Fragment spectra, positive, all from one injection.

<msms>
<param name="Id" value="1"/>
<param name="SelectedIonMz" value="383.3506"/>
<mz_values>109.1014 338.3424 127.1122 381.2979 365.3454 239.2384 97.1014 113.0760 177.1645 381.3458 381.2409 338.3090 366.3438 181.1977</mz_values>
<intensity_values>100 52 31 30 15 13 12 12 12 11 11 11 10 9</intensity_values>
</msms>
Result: Likely formula C24H46O3 ([M+H]+, ion C24H47O3+). This scan alone may not settle the call. Observed at 7.8 min.
Fragment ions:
- 97.1014 C7H13+
- 109.1014 C8H13+
- 127.1122 C8H15O+
- 177.1645 C13H21+

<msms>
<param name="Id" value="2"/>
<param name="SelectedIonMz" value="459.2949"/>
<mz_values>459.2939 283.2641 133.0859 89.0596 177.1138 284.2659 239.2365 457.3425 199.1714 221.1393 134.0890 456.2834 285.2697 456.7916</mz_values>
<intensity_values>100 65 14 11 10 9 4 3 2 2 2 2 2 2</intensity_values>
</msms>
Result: Tentative composition C24H43O8+. This scan alone may not settle the call. Observed at 7.4 min.
Fragment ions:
- 89.0596 C4H9O2+
- 239.2365 C16H31O+
- 283.2641 C18H35O2+
- 459.2939 C24H43O8+ (precursor)

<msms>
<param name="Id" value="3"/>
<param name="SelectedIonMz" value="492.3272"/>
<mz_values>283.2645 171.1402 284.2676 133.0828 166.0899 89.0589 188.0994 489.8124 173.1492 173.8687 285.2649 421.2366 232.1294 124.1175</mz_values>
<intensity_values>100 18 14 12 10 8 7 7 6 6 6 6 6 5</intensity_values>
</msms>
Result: Low-mass fragments fit 89.0589 C4H9O2+. Observed at 7.3 min.

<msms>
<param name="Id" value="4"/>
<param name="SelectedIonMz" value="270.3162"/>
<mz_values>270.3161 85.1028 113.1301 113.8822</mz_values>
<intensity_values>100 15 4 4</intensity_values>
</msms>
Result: Tentative composition C18H40N+. Observed at 7.7 min.

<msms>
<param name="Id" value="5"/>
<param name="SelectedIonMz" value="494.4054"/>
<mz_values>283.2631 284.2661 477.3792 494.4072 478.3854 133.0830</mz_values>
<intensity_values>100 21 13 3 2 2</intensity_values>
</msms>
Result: The ion is C26H56NO7+. Some main peaks are unassigned, so the spectrum may be mixed. Observed at 7.6 min.

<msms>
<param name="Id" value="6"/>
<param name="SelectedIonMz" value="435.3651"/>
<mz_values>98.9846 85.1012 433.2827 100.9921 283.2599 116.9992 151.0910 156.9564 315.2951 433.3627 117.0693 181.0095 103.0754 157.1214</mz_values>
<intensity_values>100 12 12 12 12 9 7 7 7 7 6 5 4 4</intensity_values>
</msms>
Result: Low-mass fragments fit 117.0693 C9H9+, 85.1012 C6H13+. Observed at 7.8 min.

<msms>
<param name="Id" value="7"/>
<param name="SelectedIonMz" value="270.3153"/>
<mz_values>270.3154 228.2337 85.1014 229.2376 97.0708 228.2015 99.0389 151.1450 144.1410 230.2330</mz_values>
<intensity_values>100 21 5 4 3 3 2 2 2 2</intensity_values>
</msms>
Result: Tentative composition C18H40N+. Observed at 7.3 min.

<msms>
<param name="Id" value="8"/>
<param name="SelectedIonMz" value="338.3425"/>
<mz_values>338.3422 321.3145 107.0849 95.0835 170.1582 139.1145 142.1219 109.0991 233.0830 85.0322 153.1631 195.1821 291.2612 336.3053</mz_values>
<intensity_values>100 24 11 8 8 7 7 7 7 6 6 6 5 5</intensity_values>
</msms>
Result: Likely formula C22H43NO ([M+H]+, ion C22H44NO+). Observed at 7.1 min.

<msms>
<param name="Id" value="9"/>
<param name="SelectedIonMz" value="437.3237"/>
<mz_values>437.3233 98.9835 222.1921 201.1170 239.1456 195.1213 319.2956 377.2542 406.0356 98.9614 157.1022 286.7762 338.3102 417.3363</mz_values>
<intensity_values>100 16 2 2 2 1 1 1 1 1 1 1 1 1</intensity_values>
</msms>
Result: Tentative composition C24H46NaO5+. Another ion of the same compound would help confirm this. Observed at 7.7 min.
Fragment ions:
- 195.1213 C8H19O5+
- 319.2956 C20H40NaO+
- 437.3233 C24H46NaO5+ (precursor)

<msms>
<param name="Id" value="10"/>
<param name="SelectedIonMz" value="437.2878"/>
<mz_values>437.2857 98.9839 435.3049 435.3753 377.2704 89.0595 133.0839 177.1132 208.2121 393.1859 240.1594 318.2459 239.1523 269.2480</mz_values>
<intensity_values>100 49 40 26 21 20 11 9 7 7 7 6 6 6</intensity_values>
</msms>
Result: Tentative composition C23H42NaO6+. This scan alone may not settle the call. Observed at 7.3 min.

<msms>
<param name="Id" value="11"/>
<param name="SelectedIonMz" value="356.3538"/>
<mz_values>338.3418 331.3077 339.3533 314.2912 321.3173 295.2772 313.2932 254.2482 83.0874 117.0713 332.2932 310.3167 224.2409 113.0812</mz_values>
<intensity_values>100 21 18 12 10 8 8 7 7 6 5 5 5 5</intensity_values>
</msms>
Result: Likely formula C22H45NO2 ([M+H]+, ion C22H46NO2+). Observed at 7.1 min.
Fragment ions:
- 254.2482 C16H32NO+
- 338.3418 C22H44NO+ loss of H2O

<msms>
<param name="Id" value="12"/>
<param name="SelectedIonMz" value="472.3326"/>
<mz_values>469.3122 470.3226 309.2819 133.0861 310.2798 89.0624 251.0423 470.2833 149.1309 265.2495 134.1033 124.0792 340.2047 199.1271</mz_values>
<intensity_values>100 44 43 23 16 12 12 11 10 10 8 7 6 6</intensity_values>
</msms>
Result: Neutral losses: C6H10O5 to 310.2798. Observed at 7.5 min.

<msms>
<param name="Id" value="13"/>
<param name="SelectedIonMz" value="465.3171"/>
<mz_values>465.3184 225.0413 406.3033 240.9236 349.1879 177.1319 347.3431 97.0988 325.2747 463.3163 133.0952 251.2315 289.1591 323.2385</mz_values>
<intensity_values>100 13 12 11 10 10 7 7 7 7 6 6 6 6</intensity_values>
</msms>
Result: Tentative composition C25H46NaO6+. This scan alone may not settle the call. Observed at 7.7 min.

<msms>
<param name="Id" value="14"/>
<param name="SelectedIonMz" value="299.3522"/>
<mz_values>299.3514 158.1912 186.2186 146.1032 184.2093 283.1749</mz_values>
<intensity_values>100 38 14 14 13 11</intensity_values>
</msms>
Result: Tentative composition C20H44N+. What was isolated is the M+1 isotope of that ion. Observed at 7.1 min.

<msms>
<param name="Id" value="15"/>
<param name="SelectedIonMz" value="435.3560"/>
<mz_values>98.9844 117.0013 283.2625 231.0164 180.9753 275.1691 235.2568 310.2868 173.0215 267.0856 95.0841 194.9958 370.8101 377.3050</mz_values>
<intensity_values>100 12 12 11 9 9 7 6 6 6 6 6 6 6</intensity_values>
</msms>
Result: Tentative composition C24H48N2NaO3+. This scan alone may not settle the call. Observed at 7.8 min.
Fragment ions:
- 283.2625 C18H35O2+
Ranked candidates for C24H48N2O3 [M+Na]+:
- 2-amino-6-(octadecanoylamino)hexanoic acid, CCCCCCCCCCCCCCCCCC(=O)NCCCCC(N)C(=O)O: 0.33
- none of these: 0.67

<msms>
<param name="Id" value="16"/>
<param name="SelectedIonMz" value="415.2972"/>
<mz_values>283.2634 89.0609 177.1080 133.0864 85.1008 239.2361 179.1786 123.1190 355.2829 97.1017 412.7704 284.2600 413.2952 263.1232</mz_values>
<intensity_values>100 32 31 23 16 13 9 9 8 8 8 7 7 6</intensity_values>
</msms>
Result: Low-mass fragments fit 97.1017 C7H13+, 85.1008 C6H13+. Observed at 7.4 min.

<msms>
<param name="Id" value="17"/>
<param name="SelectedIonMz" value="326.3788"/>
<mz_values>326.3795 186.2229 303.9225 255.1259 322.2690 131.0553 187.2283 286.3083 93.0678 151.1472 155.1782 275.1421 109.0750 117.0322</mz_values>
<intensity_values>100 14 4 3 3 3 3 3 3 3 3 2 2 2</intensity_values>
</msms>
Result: Tentative composition C22H48N+. Observed at 7.0 min.

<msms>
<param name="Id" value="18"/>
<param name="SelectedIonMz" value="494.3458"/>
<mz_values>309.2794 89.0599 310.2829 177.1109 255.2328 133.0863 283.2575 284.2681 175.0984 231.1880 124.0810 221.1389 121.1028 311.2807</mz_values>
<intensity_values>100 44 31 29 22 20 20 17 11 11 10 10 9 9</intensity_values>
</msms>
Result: Tentative composition C28H48NO6+. This scan alone may not settle the call. Observed at 7.4 min.
Fragment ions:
- 175.0984 C11H13NO+•
- 255.2328 C16H31O2+
- 309.2794 C20H37O2+

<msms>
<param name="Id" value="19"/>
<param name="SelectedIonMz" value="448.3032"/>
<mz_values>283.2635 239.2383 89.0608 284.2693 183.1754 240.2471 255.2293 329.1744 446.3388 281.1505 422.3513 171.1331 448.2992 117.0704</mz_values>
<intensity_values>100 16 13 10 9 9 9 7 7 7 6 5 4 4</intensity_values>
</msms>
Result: Tentative composition C26H42NO5+. This scan alone may not settle the call. Observed at 7.4 min.
Fragment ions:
- 117.0704 C9H9+
- 283.2635 C18H35O2+

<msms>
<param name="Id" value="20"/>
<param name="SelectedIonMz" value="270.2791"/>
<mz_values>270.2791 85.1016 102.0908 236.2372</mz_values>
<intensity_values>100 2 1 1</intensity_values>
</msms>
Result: Likely formula C17H35NO ([M+H]+, ion C17H36NO+). Observed at 7.6 min.
Fragment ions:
- 85.1016 C6H13+
- 102.0908 C5H12NO+
- 236.2372 C16H30N+ loss of CH6O
- 270.2791 C17H36NO+ (precursor)
Ranked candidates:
- Capsi-amide, CC(=O)NCCCCCCCCCCCCC(C)C as [M+H]+: 0.26
- 4-dodecyl-4-methylmorpholin-4-ium, CCCCCCCCCCCC[N+]1(C)CCOCC1 as [M]+: 0.10
- none of these: 0.64

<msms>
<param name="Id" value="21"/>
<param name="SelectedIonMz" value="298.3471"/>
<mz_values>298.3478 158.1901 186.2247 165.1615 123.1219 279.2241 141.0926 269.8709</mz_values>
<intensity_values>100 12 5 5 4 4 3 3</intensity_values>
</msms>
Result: The ion is C20H44N+. Observed at 7.1 min.

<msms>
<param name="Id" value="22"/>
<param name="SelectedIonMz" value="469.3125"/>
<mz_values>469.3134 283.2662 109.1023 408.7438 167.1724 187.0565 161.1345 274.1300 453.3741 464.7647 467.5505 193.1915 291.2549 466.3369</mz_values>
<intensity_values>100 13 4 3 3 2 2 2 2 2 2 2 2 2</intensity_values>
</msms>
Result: Tentative composition C26H45O7+. This scan alone may not settle the call. Observed at 7.5 min.

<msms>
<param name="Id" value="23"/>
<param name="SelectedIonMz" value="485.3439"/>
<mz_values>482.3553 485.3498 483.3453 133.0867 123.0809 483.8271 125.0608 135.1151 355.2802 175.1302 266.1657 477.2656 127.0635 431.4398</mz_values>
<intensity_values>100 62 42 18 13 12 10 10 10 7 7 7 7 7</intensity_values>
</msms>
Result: Tentative composition C27H49O7+. This scan alone may not settle the call. Some main peaks are unassigned, so the spectrum may be mixed. Observed at 7.7 min.

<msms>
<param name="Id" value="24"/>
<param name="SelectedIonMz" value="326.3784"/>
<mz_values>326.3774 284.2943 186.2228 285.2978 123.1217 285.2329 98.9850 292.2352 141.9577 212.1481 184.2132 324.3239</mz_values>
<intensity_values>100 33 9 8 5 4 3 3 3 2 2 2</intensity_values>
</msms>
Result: Tentative composition C22H48N+. This scan alone may not settle the call. Observed at 7.7 min.

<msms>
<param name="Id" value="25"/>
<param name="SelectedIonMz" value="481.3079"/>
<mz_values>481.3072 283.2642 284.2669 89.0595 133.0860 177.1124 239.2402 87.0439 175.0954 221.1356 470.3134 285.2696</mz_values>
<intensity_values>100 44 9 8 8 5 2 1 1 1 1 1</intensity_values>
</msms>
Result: Low-mass fragments fit 89.0595 C4H9O2+. Often a marker: 89.0595 (polyethylene glycol unit); isomers are possible. Observed at 7.3 min.

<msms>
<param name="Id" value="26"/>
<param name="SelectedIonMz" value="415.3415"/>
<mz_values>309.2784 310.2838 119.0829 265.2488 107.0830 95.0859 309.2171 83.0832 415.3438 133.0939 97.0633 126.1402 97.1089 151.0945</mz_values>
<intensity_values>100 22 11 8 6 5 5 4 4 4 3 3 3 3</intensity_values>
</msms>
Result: [M+H]+ of C24H46O5; a weak lead is 2-[2-(2-hydroxyethoxy)ethoxy]ethyl (Z)-octadec-9-enoate, CCCCCCCCC=CCCCCCCCC(=O)OCCOCCOCCO or something close to it. This scan alone may not settle the call. Observed at 7.7 min.
Fragment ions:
- 95.0859 C7H11+
- 309.2784 C20H37O2+
- 415.3438 C24H47O5+ (precursor)
Ranked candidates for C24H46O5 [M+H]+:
- 2-[2-(2-hydroxyethoxy)ethoxy]ethyl (Z)-octadec-9-enoate, CCCCCCCCC=CCCCCCCCC(=O)OCCOCCOCCO: 0.55
- none of these: 0.45

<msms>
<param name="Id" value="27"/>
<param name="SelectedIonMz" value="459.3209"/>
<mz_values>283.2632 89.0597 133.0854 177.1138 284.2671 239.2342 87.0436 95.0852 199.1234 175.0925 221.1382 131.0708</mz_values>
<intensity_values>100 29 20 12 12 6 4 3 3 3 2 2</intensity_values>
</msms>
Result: Tentative composition C27H43N2O4+. This scan alone may not settle the call. Observed at 7.3 min.
Fragment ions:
- 87.0436 C4H7O2+
- 283.2632 C18H35O2+

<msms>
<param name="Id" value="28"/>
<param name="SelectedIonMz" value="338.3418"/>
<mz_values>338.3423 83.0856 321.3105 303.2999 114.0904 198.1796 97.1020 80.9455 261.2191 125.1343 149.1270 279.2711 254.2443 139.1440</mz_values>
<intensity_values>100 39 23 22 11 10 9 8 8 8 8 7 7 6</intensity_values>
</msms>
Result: The ion is C22H44NO+. Observed at 7.7 min.

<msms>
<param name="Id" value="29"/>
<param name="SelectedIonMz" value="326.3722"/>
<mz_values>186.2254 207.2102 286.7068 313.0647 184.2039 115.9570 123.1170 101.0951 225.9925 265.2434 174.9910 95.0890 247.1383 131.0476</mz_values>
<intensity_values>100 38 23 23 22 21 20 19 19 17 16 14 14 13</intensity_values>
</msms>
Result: Low-mass fragments fit 123.1170 C9H15+. Observed at 7.1 min.

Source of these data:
Source: Homo sapiens
Mass spectrometer: maXis
Study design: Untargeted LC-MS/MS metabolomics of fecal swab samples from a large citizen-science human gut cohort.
Material: feces
Extract: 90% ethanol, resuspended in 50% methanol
Title: AmericanGut3K dataset
Tags: Fecal
